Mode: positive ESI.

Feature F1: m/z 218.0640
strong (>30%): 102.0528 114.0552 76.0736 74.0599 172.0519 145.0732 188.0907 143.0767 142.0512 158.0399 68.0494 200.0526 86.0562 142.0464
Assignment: Best ion formula, uncertain: C8H12NO6+. It comes off at 312 s.

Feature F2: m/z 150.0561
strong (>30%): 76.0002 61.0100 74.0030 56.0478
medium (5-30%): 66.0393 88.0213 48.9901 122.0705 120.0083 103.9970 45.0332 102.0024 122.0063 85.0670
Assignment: By mass alone: 56.0478 C3H6N+, 45.0332 C2H5O+. It comes off at 313 s.

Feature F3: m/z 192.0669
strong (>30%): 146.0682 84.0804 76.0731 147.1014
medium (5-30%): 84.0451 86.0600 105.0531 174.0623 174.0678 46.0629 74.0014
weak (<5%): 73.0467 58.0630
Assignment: By mass alone: 105.0531 C4H9O3+, 86.0600 C4H8NO+, 84.0804 C5H10N+, 84.0451 C4H6NO+. It comes off at 313 s.

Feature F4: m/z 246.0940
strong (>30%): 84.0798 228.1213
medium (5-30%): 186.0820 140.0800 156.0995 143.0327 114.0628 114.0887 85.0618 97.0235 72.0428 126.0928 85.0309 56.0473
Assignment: Likely formula C8H17NO6 ([M+Na]+, ion C8H17NNaO6+). This ion alone may not settle the call. Confidence 0.71. It comes off at 313 s.
Peak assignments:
- 84.0798 C5H10N+
- 72.0428 C3H6NO+
- 56.0473 C3H6N+

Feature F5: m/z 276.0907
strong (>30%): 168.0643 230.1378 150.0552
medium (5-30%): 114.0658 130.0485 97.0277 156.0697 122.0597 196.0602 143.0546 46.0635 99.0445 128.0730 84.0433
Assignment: Best ion formula, uncertain: C10H15N2O7+. What was isolated is the M+1 isotope of that ion. Confidence 0.82. It comes off at 313 s.

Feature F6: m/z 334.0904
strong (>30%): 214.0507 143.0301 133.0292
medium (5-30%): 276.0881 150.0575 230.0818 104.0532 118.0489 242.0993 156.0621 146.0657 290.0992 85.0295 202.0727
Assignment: By mass alone: 118.0489 C4H8NO3+, 85.0295 C4H5O2+. Tentative formulas, best first: C11H21NNaO7S+ (93% of fragment height). It comes off at 313 s.

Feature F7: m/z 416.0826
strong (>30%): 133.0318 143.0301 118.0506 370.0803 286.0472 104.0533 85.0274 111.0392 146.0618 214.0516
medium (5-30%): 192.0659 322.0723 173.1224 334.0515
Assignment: Neutral losses: CH2O2 to 370.0803. It comes off at 313 s.

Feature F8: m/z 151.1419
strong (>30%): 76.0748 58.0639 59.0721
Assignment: Composition C6H19N2O2+; not identified further. Class: Organonitrogen compounds. Confidence 1.00. It comes off at 313 s.
Peak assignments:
- 76.0748 C3H10NO+ (C3H9NO lost)
- 58.0639 C3H8N+ (C3H11NO2 lost)

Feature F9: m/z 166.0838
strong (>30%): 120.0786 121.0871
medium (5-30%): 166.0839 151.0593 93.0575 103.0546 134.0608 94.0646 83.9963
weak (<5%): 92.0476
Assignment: Neutral losses: CH2O2 to 120.0786. Tentative formulas, best first: C9H12NO2+ (80% of fragment height). Top candidate: [M+H]+ of C9H11NO2. Under C9H12NO2+: fragment formulas: 134.0608 C8H8NO+, 120.0786 C8H10N+, 103.0546 C8H7+, 94.0646 C6H8N+. It comes off at 313 s.

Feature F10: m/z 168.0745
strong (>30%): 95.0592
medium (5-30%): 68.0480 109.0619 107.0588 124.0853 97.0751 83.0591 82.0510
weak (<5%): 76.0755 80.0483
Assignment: Likely Spinacine, O=C(O)C1Cc2[nH]cnc2CN1 (C7H9N3O2, [M+H]+). Class: Carboxylic acids and derivatives. Confidence 0.83. It comes off at 314 s.
Peak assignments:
- 124.0853 C6H10N3+ (CO2 lost)
- 107.0588 C6H7N2+ (CH3NO2 lost)
- 97.0751 C5H9N2+ (C2HNO2 lost)
- 95.0592 C5H7N2+ (C2H3NO2 lost)
- 83.0591 C4H7N2+ (C3H3NO2 lost)
- 68.0480 C4H6N+
Candidates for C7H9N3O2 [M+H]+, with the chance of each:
- Spinacine, O=C(O)C1Cc2[nH]cnc2CN1 0.83
- not listed 0.17

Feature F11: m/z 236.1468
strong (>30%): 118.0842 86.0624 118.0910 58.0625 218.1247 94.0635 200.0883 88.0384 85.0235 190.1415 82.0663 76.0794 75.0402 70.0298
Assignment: Neutral losses: CH2O2 to 190.1415. By mass alone: 118.0842 C5H12NO2+, 88.0384 C3H6NO2+, 82.0663 C5H8N+. It comes off at 314 s.

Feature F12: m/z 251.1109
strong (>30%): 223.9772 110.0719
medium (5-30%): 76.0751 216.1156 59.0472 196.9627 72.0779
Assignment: By mass alone: 76.0751 C3H10NO+, 59.0472 C3H7O+. It comes off at 315 s.

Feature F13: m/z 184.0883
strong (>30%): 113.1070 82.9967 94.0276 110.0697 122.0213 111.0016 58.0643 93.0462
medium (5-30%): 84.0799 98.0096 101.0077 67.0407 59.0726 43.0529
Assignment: By mass alone: 84.0799 C5H10N+, 58.0643 C3H8N+, 43.0529 C3H7+. It comes off at 316 s.

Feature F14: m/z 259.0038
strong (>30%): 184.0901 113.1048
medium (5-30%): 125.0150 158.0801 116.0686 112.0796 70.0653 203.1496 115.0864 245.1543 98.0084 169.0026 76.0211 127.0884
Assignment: Unassigned. It comes off at 316 s.

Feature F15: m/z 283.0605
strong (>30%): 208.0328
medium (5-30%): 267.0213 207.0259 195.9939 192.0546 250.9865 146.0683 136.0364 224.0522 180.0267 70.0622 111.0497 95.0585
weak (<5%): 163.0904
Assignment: Best ion formula, uncertain: C9H16KN4O2S+. This ion alone may not settle the call. It comes off at 316 s.

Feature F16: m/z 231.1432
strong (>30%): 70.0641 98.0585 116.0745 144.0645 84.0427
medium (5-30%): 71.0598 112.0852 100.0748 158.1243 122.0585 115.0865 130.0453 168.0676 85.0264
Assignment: Best ion formula, uncertain: C9H19N4O3+. Class: Carboxylic acids and derivatives. Confidence 0.55. It comes off at 317 s.
Peak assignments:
- 144.0645 C6H10NO3+ (C3H9N3 lost)
- 122.0585 C7H8NO+
- 115.0865 C5H11N2O+
- 112.0852 C5H10N3+
- 100.0748 C5H10NO+
- 98.0585 C5H8NO+
- 71.0598 C3H7N2+
- 70.0641 C4H8N+
Candidates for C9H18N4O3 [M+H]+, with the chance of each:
- 3-[bis(3-amino-3-oxopropyl)amino]propanamide, NC(=O)CCN(CCC(N)=O)CCC(N)=O 0.08
- CN=C(NC)NCCCC(NC=O)C(=O)O (in silico) 0.06
- not listed 0.86

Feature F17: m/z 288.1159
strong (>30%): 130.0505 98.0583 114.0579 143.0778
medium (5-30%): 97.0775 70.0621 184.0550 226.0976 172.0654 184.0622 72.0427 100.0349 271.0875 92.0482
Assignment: Neutral losses: NH3 to 271.0875. By mass alone: 97.0775 C5H9N2+, 72.0427 C3H6NO+. It comes off at 317 s.

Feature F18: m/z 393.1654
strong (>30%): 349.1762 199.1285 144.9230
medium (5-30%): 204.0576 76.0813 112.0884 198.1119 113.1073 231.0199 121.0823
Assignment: Neutral losses: CO2 to 349.1762. By mass alone: 113.1073 C6H13N2+. It comes off at 317 s.

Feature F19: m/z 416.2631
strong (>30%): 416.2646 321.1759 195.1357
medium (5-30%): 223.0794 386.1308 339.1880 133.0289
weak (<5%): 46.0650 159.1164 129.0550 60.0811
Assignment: By mass alone: 60.0811 C3H10N+, 46.0650 C2H8N+. It comes off at 318 s.

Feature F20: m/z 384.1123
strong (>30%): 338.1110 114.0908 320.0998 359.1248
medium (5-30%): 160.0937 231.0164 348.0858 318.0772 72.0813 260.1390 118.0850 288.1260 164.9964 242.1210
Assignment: Neutral losses: CH2O2 + H2O to 320.0998. By mass alone: 118.0850 C5H12NO2+, 72.0813 C4H10N+. It comes off at 320 s.

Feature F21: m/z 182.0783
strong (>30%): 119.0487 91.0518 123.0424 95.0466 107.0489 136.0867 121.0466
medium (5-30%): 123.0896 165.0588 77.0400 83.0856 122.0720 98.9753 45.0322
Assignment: Best ion formula, uncertain: C9H12NO3+. It comes off at 320 s.

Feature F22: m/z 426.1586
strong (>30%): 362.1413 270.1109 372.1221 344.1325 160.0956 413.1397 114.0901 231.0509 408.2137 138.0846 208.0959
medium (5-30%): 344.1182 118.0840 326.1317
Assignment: Neutral losses: CH2O2 + H2O to 362.1413. By mass alone: 118.0840 C5H12NO2+. It comes off at 321 s.

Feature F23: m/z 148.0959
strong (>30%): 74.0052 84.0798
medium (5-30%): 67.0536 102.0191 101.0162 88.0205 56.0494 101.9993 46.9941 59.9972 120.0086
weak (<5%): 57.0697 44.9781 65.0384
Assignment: Composition C6H14NO3+; not identified further. Much of the strong signal is not assigned to this ion. It comes off at 321 s.

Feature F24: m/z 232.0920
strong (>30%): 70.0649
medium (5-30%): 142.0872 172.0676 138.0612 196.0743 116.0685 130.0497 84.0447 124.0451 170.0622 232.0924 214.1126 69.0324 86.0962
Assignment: By mass alone: 116.0685 C5H10NO2+, 86.0962 C5H12N+, 84.0447 C4H6NO+, 70.0649 C4H8N+. Tentative formulas, best first: C8H14N3O5+ (64% of fragment height). It comes off at 322 s.

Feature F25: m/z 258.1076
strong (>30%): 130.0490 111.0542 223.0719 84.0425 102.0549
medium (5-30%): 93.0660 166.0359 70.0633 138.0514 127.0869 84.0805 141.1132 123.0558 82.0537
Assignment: Likely formula C10H15N3O5 ([M+H]+, ion C10H16N3O5+). Class: Carboxylic acids and derivatives. Confidence 0.70. It comes off at 322 s.
Peak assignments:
- 223.0719 C10H11N2O4+ (H2O + NH3 lost)
- 130.0490 C5H8NO3+
- 127.0869 C6H11N2O+
- 123.0558 C6H7N2O+
- 111.0542 C5H7N2O+
- 102.0549 C4H8NO2+
- 93.0660 C2H9N2O2+
- 84.0805 C5H10N+
- 84.0425 C4H6NO+
- 70.0633 C4H8N+
Candidates, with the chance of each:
- gamma-Glutamylglutamine, NC(=O)CCC(NC(=O)CCC(N)C(=O)O)C(=O)O as [M+H-H2O]+ 0.09
- NC(CCC(=O)NCCn1ccc(=O)o1)C(=O)O as [M+H]+ 0.04
- not listed 0.87

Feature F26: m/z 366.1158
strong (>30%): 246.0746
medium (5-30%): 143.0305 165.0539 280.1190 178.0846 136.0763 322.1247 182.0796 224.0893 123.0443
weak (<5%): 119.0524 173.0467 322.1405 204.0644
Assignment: Likely formula C15H21NO8 ([M+Na]+, ion C15H21NNaO8+). Class: Carboxylic acids and derivatives. Confidence 0.90. It comes off at 322 s.
Peak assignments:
- 322.1247 C14H21NNaO6+ (CO2 lost)
- 280.1190 C14H18NO5+ (CH3NaO3 lost)
- 165.0539 C9H9O3+
- 143.0305 C4H8NaO4+
- 136.0763 C8H10NO+
- 123.0443 C7H7O2+
Candidates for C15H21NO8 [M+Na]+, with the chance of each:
- O=CC(NC(Cc1ccc(O)cc1)C(=O)O)C(O)C(O)C(O)CO (in silico) 0.09
- N-(1-deoxy-fructopyranos-1-yl)-tyrosine betaine, O=C(O)C(Cc1ccc(O)cc1)NCC1(O)OCC(O)C(O)C1O 0.07
- O=C(O)C(Cc1ccc(O)cc1)N=CC(O)C(O)C(O)C(O)CO (in silico) 0.03
- not listed 0.81

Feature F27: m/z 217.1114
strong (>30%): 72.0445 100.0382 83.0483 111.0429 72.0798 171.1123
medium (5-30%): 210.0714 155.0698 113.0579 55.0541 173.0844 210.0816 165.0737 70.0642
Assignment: By mass alone: 72.0798 C4H10N+, 72.0445 C3H6NO+, 70.0642 C4H8N+, 55.0541 C4H7+. It comes off at 322 s.

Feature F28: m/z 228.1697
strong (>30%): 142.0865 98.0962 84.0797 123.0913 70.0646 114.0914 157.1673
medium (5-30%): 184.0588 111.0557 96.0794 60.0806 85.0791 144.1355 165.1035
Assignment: Best ion formula, uncertain: C11H22N3O2+. This spectrum alone may not be enough to confirm it. Confidence 0.65. It comes off at 322 s.
Peak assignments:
- 142.0865 C7H12NO2+ (C4H10N2 lost)
- 123.0913 C7H11N2+
- 114.0914 C6H12NO+
- 111.0557 C5H7N2O+
- 98.0962 C6H12N+
- 96.0794 C6H10N+
- 84.0797 C5H10N+
- 70.0646 C4H8N+
- 60.0806 C3H10N+

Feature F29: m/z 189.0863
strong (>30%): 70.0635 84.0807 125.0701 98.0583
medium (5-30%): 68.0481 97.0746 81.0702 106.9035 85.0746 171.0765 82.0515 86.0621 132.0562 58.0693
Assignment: Best ion formula, uncertain: C7H13N2O4+. Confidence 0.89. It comes off at 323 s.
Peak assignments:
- 171.0765 C7H11N2O3+ (H2O lost)
- 125.0701 C6H9N2O+ (CH2O2 + H2O lost)
- 98.0583 C5H8NO+ (C2H5NO3 lost)
- 97.0746 C5H9N2+ (C2H4O4 lost)
- 85.0746 C4H9N2+
- 84.0807 C5H10N+
- 81.0702 C6H9+
- 70.0635 C4H8N+
- 68.0481 C4H6N+
Candidates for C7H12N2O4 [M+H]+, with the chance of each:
- Tabtoxinine-delta-lactam, NCC1(O)CCC(C(=O)O)NC1=O 0.08
- 2,3-dihydroxy-5-methylpiperazine-1,4-dicarbaldehyde, CC1CN(C=O)C(O)C(O)N1C=O 0.03
- a-Amino-3-hydroxy-2-oxo-3-azetidinebutanoic acid, NC(CCC1(O)CN=C1O)C(=O)O 0.03
- not listed 0.86

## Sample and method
Preparation in this study: UPLC-QTOF-MS of vinegar, positive mode.
Study design: Metabolites in vinegar were profiled by UPLC-QTOF-MS.
Run type: pooled QC
Method: positive mode UPLC-QTOF
Project: Analysis of metabolites in vinegar using UPLC-Qtof-MS
